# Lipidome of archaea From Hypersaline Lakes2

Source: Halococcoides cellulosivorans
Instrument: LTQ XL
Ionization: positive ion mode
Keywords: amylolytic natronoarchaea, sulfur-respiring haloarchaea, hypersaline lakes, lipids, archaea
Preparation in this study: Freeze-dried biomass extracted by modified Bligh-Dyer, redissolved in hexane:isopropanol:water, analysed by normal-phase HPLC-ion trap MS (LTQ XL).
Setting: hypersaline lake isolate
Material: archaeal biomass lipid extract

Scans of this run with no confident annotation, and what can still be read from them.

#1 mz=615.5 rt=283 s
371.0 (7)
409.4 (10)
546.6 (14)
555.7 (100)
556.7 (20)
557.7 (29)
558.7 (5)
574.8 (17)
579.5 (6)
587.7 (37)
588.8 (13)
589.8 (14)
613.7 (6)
Likely inorganic or metal-containing ion. Estimated probability 0.65.

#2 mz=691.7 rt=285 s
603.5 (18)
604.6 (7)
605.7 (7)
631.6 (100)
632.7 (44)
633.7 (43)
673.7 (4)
Likely inorganic or metal-containing ion. Estimated probability 0.65.

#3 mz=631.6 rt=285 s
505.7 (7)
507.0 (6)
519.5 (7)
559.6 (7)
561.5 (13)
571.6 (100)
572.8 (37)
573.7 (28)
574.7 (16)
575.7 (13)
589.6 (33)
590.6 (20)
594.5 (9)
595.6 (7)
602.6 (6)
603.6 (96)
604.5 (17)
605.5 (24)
Likely inorganic or metal-containing ion. Estimated probability 0.65.

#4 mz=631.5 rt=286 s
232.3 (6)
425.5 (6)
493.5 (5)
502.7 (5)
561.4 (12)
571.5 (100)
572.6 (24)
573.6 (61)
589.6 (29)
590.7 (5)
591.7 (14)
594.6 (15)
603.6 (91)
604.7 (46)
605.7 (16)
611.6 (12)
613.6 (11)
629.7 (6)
Likely inorganic or metal-containing ion. Estimated probability 0.65.

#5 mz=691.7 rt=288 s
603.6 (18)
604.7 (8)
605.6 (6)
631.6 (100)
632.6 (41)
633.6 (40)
Likely inorganic or metal-containing ion. Estimated probability 0.65.

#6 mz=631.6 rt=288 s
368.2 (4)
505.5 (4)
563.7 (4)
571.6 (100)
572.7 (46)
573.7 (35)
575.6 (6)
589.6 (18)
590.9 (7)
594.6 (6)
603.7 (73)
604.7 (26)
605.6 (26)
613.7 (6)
Likely inorganic or metal-containing ion. Estimated probability 0.65.

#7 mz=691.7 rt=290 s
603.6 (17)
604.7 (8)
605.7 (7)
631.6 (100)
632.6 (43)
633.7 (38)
Likely inorganic or metal-containing ion. Estimated probability 0.65.

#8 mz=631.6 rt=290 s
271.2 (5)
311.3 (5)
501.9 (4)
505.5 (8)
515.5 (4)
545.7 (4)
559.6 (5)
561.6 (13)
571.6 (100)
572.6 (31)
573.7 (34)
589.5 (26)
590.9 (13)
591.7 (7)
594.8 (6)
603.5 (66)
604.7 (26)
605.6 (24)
Likely inorganic or metal-containing ion. Estimated probability 0.65.
